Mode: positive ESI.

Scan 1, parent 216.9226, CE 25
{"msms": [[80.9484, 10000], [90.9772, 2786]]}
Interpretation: Likely salt cluster ion: C2H2O4ClNa4+. RT = 4.4 min

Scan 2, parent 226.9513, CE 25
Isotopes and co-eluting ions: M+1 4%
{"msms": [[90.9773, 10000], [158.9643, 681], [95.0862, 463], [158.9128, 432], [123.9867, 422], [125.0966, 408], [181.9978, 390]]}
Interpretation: Likely salt cluster ion: C3HO4F3Na3+. RT = 4.4 min

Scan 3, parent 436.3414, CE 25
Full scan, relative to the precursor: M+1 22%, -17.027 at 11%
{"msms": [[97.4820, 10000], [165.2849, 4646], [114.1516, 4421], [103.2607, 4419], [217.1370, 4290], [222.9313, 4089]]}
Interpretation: Ion formula C26H46NO4+; adduct and structure open. This scan alone may not settle the call. Some main peaks are unassigned, so the spectrum may be mixed. RT = 4.4 min

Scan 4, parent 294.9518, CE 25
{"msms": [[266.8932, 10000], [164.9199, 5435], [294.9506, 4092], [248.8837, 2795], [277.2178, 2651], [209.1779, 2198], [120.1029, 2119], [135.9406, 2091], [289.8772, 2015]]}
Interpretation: Likely inorganic or metal-containing ion. The spectrum may be mixed. RT = 4.4 min

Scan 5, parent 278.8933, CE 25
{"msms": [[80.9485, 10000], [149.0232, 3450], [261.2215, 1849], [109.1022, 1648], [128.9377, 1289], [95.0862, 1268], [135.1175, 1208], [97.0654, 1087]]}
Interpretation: Likely inorganic or metal-containing ion. This scan alone may not settle the call. The spectrum may be mixed. RT = 4.5 min

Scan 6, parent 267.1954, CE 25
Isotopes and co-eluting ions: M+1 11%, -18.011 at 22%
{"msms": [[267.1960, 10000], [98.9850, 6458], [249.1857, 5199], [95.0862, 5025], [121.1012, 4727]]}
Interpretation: Precursor loses H2O to 249.1857. Assigned ions: 249.1857 C16H25O2+, 95.0862 C7H11+. Ion formula probably C16H27O3+. RT = 4.5 min.
Chance of each structure for C16H26O3 [M+H]+: CC(CO)C1CCC(C)C2CCC3(C)C=CC12OO3: 0.12 | COC12CC(C)(C)CCC3(CCCCCC3=C1O)O2: 0.04 | CC1(C)CCCC(C2(O)CCC3C(=O)OCC3C2)C1: 0.04 | other: 0.80

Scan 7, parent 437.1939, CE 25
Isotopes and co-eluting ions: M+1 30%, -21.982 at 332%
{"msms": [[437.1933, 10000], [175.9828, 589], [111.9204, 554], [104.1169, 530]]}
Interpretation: Ion formula probably C24H30NaO6+. This ion alone may not settle the call. RT = 4.5 min

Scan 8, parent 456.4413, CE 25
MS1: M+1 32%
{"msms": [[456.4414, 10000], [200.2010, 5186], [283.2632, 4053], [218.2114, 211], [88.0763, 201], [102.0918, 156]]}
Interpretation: Ion formula C28H58NO3+; adduct and structure open. This scan alone may not settle the call. RT = 4.5 min.
Chance of each structure for C28H57NO3 [M+H]+: 6-(6-hydroxyhexylamino)hexyl 2-hexyldecanoate, CCCCCCCCC(CCCCCC)C(=O)OCCCCCCNCCCCCCO: 0.05 | CCCCCCC(C)(C(=O)OCCCCCCN(CC)CCCCO)C(C)CCCCC: 0.04 | 8-(4-hydroxybutylamino)octyl 2-hexyldecanoate, CCCCCCCCC(CCCCCC)C(=O)OCCCCCCCCNCCCCO: 0.03 | 7-(5-hydroxypentylamino)heptyl 2-hexyldecanoate, CCCCCCCCC(CCCCCC)C(=O)OCCCCCCCNCCCCCO: 0.03 | 6-[ethyl(4-hydroxybutyl)amino]hexyl 2-hexyldecanoate, CCCCCCCCC(CCCCCC)C(=O)OCCCCCCN(CC)CCCCO: 0.03 | other: 0.82

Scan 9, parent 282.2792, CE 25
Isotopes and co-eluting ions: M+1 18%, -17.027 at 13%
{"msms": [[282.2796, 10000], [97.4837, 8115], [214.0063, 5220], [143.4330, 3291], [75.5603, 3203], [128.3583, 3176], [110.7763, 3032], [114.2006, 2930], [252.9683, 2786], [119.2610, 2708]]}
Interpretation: Ion formula C18H36NO+; adduct and structure open. This scan alone may not settle the call. Some main peaks are unassigned, so the spectrum may be mixed. RT = 4.5 min

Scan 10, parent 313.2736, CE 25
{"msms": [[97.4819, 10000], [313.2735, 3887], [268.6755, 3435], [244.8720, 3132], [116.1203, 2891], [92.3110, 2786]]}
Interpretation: Ion formula probably C19H37O3+. This scan alone may not settle the call. Some main peaks are unassigned, so the spectrum may be mixed. The spectrum may be mixed. RT = 4.5 min

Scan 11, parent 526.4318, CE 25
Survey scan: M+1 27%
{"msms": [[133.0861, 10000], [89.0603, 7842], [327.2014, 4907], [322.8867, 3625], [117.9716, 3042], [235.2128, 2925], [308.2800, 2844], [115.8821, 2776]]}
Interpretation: Ion formula C27H60NO8+; adduct and structure open. This scan alone may not settle the call. RT = 4.5 min

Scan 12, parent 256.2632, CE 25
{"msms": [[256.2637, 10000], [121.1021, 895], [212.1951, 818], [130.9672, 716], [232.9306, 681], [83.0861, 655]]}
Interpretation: Ion formula probably C16H34NO+. This scan alone may not settle the call. The spectrum may be mixed. RT = 4.5 min

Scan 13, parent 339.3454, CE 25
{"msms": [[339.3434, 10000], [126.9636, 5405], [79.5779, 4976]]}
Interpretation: Ion formula C22H44NO+; adduct and structure open. What was isolated is the M+1 isotope of that ion. RT = 4.6 min

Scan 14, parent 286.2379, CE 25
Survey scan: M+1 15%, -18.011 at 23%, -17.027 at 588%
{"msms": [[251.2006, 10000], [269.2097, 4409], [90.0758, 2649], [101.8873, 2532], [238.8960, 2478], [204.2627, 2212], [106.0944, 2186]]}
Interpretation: Ion formula probably C16H32NO3+. RT = 4.6 min

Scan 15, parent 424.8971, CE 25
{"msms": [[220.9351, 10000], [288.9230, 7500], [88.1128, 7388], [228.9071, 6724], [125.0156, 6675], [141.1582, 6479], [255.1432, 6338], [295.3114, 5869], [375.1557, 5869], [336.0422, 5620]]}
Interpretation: Likely inorganic or metal-containing ion. This scan alone may not settle the call. The spectrum may be mixed. RT = 4.6 min

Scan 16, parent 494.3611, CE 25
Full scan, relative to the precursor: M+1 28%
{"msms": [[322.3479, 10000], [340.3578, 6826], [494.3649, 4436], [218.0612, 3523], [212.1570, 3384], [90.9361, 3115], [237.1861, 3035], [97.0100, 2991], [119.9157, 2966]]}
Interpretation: Ion formula probably C25H53NO6P+. This scan alone may not settle the call. RT = 4.6 min

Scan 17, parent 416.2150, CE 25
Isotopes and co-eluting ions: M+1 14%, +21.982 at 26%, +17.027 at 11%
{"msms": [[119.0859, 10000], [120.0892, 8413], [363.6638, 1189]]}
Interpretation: Ion formula probably C24H31O6+. What was isolated is the M+1 isotope of that ion. RT = 4.6 min

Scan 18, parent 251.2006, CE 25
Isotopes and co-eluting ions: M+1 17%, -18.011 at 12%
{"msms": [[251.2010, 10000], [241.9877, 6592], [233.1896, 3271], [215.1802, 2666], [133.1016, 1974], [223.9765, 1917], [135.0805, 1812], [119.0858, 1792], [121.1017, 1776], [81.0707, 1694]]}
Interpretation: Precursor loses 2 H2O to 215.1802. Peaks explained: 215.1802 C16H23+, 135.0805 C9H11O+, 133.1016 C10H13+, 121.1017 C9H13+, 119.0858 C9H11+, 81.0707 C6H9+. Ion formula C16H27O2+; adduct and structure open. RT = 4.6 min

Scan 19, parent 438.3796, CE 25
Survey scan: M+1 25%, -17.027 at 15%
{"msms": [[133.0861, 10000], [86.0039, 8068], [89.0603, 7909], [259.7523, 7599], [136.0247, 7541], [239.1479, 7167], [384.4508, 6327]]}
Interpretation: Ion formula probably C23H52NO6+. This scan alone may not settle the call. RT = 4.6 min

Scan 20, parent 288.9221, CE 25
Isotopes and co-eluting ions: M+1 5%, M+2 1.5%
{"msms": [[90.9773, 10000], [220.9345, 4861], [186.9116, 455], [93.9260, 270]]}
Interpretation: Likely inorganic or metal-containing ion. RT = 4.6 min

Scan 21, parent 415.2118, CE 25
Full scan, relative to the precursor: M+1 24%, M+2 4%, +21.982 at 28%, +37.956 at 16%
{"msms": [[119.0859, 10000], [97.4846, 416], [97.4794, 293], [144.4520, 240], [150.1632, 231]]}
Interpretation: Ion formula probably C24H31O6+. This scan alone may not settle the call. RT = 4.6 min.
Chance of each structure: Schizandrin, COc1cc2c(c(OC)c1OC)-c1c(cc(OC)c(OC)c1OC)CC(C)(O)C(C)C2 as [M+H-H2O]+: 0.28 | CCc1ccc(C2OC3COC(c4ccc(CC)cc4)OC3C(C(O)CO)O2)cc1 as [M+H]+: 0.03 | other: 0.69

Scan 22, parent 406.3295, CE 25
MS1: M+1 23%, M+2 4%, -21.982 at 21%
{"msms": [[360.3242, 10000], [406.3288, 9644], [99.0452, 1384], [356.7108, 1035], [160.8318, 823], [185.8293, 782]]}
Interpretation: Fragments: 360.3242 C22H43NNaO+, 99.0452 C5H7O2+. Ion formula probably C23H45NNaO3+. RT = 4.6 min.
Chance of each structure for C23H45NO3 [M+Na]+: Serinolamide A, CCCCCCCCCCCCCC=CCCC(=O)N(C)C(CO)COC: 0.11 | 11-(dodecanoylamino)undecanoic acid, CCCCCCCCCCCC(=O)NCCCCCCCCCCC(=O)O: 0.03 | other: 0.86

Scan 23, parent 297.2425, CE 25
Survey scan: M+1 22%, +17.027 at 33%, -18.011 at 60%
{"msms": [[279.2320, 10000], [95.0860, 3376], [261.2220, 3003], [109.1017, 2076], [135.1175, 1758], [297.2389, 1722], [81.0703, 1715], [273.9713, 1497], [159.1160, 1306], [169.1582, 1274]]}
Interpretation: Precursor loses 2 H2O to 261.2220. Ion formula C18H33O3+; adduct and structure open. RT = 4.7 min

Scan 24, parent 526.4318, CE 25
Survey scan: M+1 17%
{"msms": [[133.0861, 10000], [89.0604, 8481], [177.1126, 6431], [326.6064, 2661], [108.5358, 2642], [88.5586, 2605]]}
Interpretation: Likely formula C27H56O8 ([M+NH4]+, ion C27H60NO8+). Likely class: Organooxygen compounds. RT = 4.7 min.
Chance of each structure for C27H56O8 [M+NH4]+: CCCCCCCCCCCCCOCCOCCOCCOCCOCCOCCOCCO: 0.19 | CCCCCCCCCCCC(C)OCCOCCOCCOCCOCCOCCOCCO (in silico): 0.10 | other: 0.71

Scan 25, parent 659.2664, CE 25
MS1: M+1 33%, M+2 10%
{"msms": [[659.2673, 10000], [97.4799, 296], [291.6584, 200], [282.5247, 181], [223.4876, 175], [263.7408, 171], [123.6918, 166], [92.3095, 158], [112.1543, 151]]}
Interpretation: Ion formula C33H50KO7P2+; adduct and structure open. This ion alone may not settle the call. RT = 4.7 min

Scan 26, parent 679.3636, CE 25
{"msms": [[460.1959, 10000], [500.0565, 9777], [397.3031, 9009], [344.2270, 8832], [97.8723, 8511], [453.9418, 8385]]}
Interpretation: Ion formula probably C35H57N2O7P2+. This ion alone may not settle the call. RT = 4.7 min

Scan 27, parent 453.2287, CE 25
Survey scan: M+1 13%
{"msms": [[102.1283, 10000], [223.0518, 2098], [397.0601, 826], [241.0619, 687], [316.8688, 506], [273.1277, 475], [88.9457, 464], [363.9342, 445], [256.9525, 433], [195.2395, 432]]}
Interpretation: Fragments with one fitting formula: 102.1283 C6H16N+. Candidate ion formulas, none certain: C28H29N4O2+, score 0.26. RT = 4.7 min

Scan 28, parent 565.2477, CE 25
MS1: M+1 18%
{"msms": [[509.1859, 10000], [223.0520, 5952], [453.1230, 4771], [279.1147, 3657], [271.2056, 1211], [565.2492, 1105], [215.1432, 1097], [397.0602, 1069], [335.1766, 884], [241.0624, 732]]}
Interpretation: Main product ions: 335.1766 C12H33O6P2+, 223.0520 C11H12O3P+, 215.1432 C15H19O+. Ion formula probably C29H43O7P2+. RT = 4.8 min

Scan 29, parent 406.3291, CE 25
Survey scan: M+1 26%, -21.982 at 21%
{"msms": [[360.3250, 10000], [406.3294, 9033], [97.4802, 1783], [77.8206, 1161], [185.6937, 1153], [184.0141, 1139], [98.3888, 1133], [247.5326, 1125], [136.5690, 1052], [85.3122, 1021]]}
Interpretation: Precursor loses CH2O2 to 360.3250. Ion formula probably C23H45NNaO3+. This scan alone may not settle the call. RT = 4.8 min.
Chance of each structure for C23H45NO3 [M+Na]+: Serinolamide A, CCCCCCCCCCCCCC=CCCC(=O)N(C)C(CO)COC: 0.21 | 11-(dodecanoylamino)undecanoic acid, CCCCCCCCCCCC(=O)NCCCCCCCCCCC(=O)O: 0.03 | other: 0.76

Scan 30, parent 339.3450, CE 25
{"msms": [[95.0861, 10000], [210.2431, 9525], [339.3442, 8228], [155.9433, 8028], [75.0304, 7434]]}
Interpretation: Ion formula C22H44NO+; adduct and structure open. What was isolated is the M+1 isotope of that ion. RT = 4.8 min

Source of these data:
Species: Homo sapiens
Mass spectrometer: Thermo Q Exactive Orbitrap
Sample: material: renal cancer cells; method: positive ion mode; strain: RCC4; genotype: STBD1 knockdown (shSTBD1); medium: DMEM with 10% fetal bovine serum; extract: methanol-chloroform lipid extraction
Study: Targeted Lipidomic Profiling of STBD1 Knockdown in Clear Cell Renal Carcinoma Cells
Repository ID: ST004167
